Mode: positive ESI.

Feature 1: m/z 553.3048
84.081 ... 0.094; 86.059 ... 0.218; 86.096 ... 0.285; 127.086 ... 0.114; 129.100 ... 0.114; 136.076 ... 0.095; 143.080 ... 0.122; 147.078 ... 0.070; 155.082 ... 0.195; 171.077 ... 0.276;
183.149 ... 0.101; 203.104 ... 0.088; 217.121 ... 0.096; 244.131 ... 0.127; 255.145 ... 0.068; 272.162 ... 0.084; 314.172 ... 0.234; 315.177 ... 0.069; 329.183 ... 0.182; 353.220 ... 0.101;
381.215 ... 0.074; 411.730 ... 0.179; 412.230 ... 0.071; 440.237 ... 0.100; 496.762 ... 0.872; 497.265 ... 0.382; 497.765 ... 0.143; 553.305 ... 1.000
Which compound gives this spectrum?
Small ions: 86.096 C5H12N+, 86.059 C4H8NO+, 84.081 C5H10N+. Possible markers: 86.096 (leucine or isoleucine immonium). No confident formula. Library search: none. It comes off at 139 s.

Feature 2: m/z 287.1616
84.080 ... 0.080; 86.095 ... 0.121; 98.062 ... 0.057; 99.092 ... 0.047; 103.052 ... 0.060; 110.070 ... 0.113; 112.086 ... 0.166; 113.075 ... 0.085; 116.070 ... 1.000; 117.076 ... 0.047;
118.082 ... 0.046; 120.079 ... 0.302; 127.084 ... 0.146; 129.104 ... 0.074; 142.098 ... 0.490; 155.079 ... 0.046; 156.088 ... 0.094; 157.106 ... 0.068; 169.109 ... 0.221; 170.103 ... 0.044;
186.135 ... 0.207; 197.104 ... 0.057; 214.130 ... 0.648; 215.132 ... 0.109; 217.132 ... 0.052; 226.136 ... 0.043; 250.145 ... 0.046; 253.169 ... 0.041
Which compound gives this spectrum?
Small ions: 116.070 C5H10NO2+, 86.095 C5H12N+, 84.080 C5H10N+. No confident formula. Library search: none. It comes off at 142 s.

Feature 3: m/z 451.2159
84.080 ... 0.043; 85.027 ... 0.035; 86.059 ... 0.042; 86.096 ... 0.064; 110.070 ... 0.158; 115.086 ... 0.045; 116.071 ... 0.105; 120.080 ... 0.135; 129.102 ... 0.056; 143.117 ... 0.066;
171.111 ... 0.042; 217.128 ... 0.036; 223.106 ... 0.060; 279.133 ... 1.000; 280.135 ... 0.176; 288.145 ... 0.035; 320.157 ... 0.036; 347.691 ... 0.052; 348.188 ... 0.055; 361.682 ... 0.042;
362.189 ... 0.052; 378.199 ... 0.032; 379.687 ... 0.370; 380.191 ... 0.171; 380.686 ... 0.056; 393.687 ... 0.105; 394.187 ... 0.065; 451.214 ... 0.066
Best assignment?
Tentative composition C21H31N4O7+. The call may need more than this one scan. It comes off at 136 s.
Possible structures for C21H30N4O7 [M+H]+ (probability): CC(C)CC(NC(=O)CNC(=O)C(CC(=O)O)NC(=O)C(N)Cc1ccccc1)C(=O)O (in silico) (8%) | CCC(C)C(NC(=O)CNC(=O)C(CC(=O)O)NC(=O)C(N)Cc1ccccc1)C(=O)O (in silico) (3%) | none of these (89%)

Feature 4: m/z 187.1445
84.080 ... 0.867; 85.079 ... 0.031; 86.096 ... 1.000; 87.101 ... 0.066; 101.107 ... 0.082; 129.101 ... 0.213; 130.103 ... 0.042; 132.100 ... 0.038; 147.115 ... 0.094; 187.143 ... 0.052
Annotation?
Ion C9H19N2O2+, likely [M+H]+ of C9H18N2O2; structure open. Likely class: Carboxylic acids and derivatives. It comes off at 135 s.

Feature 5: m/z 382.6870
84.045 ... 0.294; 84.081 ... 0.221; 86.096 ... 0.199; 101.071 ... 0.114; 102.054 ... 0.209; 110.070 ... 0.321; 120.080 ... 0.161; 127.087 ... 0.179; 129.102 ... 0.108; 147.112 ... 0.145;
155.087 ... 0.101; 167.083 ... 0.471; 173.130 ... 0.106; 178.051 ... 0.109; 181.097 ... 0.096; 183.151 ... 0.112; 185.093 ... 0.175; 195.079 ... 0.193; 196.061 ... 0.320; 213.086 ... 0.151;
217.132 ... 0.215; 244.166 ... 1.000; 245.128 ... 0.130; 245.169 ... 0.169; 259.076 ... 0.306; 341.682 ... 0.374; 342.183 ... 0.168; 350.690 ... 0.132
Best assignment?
Small ions: 102.054 C4H8NO2+, 84.081 C5H10N+, 84.045 C4H6NO+. Possible markers: 84.081 (lysine or pipecolate immonium), 84.045 (glutamate or glutamine fragment). No confident formula. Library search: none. It comes off at 135 s.

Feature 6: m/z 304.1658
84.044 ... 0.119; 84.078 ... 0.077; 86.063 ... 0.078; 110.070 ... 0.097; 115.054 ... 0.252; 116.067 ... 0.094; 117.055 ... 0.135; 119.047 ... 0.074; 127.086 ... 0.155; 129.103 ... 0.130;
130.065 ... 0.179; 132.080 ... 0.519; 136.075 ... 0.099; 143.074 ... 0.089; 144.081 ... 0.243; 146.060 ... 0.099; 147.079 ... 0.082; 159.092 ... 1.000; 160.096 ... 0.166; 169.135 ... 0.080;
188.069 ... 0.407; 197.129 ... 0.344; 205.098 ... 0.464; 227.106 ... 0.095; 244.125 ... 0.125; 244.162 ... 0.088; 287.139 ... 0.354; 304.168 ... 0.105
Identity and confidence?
Mass differences fit NH3 to 287.139. [M+H]+ of C16H21N3O3; a weak lead is tryptophylvaline, CC(C)C(NC(=O)C(N)Cc1c[nH]c2ccccc12)C(=O)O or something close to it. Likely class: Carboxylic acids and derivatives. It comes off at 135 s.
Possible structures for C16H21N3O3 [M+H]+ (probability): tryptophylvaline, CC(C)C(NC(=O)C(N)Cc1c[nH]c2ccccc12)C(=O)O (53%) | Val-trp, CC(C)C(N)C(=O)NC(Cc1c[nH]c2ccccc12)C(=O)O (11%) | none of these (36%)

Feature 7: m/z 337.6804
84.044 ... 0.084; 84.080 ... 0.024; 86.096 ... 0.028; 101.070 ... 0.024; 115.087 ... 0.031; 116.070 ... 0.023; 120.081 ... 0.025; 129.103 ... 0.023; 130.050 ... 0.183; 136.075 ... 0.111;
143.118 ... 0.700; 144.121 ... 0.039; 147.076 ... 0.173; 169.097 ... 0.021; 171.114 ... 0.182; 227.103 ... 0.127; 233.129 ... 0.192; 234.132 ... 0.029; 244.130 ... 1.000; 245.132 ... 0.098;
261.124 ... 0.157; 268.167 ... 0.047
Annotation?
Small ions: 84.044 C4H6NO+. No confident formula. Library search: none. It comes off at 140 s.

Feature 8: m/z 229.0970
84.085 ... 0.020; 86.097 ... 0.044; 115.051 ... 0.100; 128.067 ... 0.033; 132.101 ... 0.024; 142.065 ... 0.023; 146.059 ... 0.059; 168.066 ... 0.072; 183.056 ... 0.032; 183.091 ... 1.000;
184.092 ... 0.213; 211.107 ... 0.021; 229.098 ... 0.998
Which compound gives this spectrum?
Mass differences fit CH2O2 to 183.091. [M+H]+ of C13H12N2O2, probably CC1=NC(C(=O)O)Cc2c1[nH]c1ccccc21. It comes off at 138 s.
Possible structures for C13H12N2O2 [M+H]+ (probability): CC1=NC(C(=O)O)Cc2c1[nH]c1ccccc21 (71%) | none of these (29%)

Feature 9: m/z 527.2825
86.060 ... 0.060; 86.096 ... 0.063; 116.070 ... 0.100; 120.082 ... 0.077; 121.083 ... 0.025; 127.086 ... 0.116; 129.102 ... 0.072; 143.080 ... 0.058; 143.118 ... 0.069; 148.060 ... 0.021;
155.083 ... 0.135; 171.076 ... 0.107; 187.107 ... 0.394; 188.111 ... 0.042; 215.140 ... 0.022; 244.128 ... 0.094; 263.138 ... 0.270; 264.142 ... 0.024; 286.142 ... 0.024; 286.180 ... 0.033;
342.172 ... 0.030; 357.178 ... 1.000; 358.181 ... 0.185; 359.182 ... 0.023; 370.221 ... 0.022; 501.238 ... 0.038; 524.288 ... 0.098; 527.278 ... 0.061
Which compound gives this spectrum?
Ion C23H39N6O8+, likely [M+H]+ of C23H38N6O8; structure open. This scan alone may not settle the call. It comes off at 131 s.
Possible structures for C23H38N6O8 [M+H]+ (probability): CC(C)CC(NC(=O)CN)C(=O)N1CC(O)CC1C(=O)NCC(=O)N1CCCC1C(=O)NC(C)C(=O)O (in silico) (7%) | CCC(C)C(NC(=O)CN)C(=O)N1CC(O)CC1C(=O)NCC(=O)N1CCCC1C(=O)NC(C)C(=O)O (in silico) (4%) | none of these (89%)

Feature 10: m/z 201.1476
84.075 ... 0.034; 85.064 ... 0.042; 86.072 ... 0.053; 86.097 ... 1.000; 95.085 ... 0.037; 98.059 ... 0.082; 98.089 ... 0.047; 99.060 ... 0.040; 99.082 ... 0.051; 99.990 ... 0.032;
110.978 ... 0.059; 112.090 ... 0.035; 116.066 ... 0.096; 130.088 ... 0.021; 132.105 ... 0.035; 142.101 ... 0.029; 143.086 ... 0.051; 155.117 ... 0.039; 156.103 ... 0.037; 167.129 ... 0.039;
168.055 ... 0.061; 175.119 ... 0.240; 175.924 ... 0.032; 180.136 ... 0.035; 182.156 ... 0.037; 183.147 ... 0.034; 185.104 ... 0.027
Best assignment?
No confident formula. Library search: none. It comes off at 137 s.

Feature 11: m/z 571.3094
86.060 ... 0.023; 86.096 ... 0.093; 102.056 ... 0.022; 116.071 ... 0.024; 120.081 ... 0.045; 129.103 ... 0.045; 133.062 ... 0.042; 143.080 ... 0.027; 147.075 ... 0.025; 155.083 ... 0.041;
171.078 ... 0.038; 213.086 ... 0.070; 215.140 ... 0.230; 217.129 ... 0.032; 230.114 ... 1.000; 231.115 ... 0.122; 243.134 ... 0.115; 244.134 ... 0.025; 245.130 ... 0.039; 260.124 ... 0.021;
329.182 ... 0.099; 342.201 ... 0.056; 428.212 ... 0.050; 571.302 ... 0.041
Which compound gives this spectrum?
[M+H]+ of C25H42N6O9; a weak lead is CCC(C)C(NC(=O)C(N)CCC(=O)O)C(=O)NC(C(=O)N1CCCC1C(=O)NC(CC(N)=O)C(=O)O)C(C)C or something close to it. It comes off at 135 s.
Possible structures for C25H42N6O9 [M+H]+ (probability): CCC(C)C(NC(=O)C(N)CCC(=O)O)C(=O)NC(C(=O)N1CCCC1C(=O)NC(CC(N)=O)C(=O)O)C(C)C (13%) | none of these (87%)

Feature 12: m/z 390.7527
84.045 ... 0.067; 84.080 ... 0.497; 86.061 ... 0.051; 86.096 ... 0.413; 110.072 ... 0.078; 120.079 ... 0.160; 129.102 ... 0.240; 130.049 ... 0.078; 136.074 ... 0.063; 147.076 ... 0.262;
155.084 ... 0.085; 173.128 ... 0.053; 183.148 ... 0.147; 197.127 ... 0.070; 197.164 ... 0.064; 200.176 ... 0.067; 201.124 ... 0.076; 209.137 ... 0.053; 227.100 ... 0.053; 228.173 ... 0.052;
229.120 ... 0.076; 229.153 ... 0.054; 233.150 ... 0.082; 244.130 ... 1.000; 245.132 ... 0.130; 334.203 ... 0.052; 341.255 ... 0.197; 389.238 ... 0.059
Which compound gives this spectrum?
Small ions: 130.049 C5H8NO3+, 86.096 C5H12N+, 84.080 C5H10N+. Possible markers: 86.096 (leucine or isoleucine immonium), 84.080 (lysine or pipecolate immonium). No confident formula. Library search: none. It comes off at 144 s.

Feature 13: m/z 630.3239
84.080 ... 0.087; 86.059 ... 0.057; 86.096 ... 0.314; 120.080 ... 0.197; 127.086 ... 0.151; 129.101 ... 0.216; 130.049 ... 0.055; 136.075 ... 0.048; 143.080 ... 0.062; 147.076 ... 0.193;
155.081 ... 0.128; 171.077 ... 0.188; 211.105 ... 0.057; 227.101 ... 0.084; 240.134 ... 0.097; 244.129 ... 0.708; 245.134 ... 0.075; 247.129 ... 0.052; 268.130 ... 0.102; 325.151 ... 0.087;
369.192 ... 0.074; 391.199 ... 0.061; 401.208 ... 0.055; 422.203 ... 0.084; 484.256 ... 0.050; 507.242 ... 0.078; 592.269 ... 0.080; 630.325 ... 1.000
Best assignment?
Tentative composition C30H44N7O8+. It comes off at 142 s.
Possible structures for C30H43N7O8 [M+H]+ (probability): NCCCCC(NC(=O)C1CCC(=O)N1)C(=O)NC(Cc1ccccc1)C(=O)N1CCCC1C(=O)NC(CCC(N)=O)C(=O)O (in silico) (10%) | none of these (90%)

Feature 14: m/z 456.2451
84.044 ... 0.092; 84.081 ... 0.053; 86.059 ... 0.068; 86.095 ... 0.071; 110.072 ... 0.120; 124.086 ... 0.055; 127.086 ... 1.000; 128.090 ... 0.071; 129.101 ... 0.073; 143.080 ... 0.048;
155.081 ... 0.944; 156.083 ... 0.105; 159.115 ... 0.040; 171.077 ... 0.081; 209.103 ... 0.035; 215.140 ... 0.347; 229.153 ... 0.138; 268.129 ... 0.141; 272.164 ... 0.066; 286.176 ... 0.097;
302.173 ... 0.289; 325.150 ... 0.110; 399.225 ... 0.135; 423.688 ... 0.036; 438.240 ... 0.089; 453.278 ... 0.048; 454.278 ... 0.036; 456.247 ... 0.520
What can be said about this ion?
Ion C20H34N5O7+, likely [M+H]+ of C20H33N5O7; structure open. It comes off at 132 s.

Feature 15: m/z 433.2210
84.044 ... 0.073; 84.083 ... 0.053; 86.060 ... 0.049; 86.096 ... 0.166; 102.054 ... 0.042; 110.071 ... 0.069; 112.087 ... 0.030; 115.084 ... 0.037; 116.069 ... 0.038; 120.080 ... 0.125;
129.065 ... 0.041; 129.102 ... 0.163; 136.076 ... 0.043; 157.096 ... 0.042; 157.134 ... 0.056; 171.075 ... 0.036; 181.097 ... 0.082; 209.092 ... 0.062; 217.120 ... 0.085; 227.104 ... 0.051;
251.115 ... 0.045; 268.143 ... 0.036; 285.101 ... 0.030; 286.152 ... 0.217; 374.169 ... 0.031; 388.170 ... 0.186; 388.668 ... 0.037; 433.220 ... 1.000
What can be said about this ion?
Tentative composition C20H29N6O5+. It comes off at 134 s.

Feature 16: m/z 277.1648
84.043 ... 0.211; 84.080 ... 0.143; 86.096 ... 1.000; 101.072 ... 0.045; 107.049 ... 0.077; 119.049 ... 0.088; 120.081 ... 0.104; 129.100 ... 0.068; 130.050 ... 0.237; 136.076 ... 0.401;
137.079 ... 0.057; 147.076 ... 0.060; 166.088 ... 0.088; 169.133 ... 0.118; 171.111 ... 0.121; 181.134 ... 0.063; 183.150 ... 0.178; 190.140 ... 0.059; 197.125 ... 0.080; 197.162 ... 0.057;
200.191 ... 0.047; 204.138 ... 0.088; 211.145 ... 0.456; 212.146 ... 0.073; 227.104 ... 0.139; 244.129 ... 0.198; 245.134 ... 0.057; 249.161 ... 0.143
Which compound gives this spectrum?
Small ions: 86.096 C5H12N+, 84.080 C5H10N+. Possible markers: 86.096 (leucine or isoleucine immonium). No confident formula. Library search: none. It comes off at 143 s.

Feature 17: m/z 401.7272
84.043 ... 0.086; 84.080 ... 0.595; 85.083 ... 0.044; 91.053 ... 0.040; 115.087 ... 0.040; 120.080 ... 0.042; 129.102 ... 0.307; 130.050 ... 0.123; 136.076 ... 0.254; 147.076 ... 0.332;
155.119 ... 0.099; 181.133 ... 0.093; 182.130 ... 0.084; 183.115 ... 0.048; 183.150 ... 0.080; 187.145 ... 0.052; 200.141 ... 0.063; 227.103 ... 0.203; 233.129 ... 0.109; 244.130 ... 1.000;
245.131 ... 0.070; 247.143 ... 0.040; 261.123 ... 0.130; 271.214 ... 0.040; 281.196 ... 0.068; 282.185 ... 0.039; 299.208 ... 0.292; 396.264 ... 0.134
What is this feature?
Small ions: 155.119 C8H15N2O+, 130.050 C5H8NO3+, 84.080 C5H10N+. Possible markers: 84.080 (lysine or pipecolate immonium). No confident formula. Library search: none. It comes off at 131 s.

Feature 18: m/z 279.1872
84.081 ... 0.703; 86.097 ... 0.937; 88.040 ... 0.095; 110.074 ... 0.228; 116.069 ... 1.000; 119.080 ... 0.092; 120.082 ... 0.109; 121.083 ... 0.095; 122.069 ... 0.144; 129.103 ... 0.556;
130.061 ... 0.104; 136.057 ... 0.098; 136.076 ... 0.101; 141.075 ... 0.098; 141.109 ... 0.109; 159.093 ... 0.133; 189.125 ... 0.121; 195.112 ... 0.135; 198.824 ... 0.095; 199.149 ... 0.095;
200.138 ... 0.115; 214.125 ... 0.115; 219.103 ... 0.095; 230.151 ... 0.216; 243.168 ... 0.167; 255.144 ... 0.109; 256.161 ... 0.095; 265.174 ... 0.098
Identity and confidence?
Tentative composition C19H23N2+. This scan alone may not settle the call. Some main peaks are unassigned, so the spectrum may be mixed. It comes off at 135 s.

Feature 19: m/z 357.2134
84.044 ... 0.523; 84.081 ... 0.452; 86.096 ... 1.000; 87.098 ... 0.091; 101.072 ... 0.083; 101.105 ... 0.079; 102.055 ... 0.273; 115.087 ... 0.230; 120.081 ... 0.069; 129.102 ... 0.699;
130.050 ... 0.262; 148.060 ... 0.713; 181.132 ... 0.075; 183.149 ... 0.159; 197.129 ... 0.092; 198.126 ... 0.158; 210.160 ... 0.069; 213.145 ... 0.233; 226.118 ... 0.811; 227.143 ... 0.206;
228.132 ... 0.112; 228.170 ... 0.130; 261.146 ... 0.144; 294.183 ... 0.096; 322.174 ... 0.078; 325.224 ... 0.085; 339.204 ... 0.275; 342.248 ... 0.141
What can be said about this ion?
Mass differences fit H2O to 339.204, C5H7NO3 to 228.170. Ion C16H29N4O5+, likely [M+H]+ of C16H28N4O5; structure open. It comes off at 137 s.

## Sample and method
Species named by the depositors: Homo sapiens
MS platform: maXis
Sample metadata: method: C18 reverse phase, positive ESI, maXis Impact HD; material: culture supernatant; medium: brain heart infusion broth; setting: aerobic; strain: Streptococcus sp. CM6; extract: SPE, 100% methanol elution
Dataset: HMP cultures full set
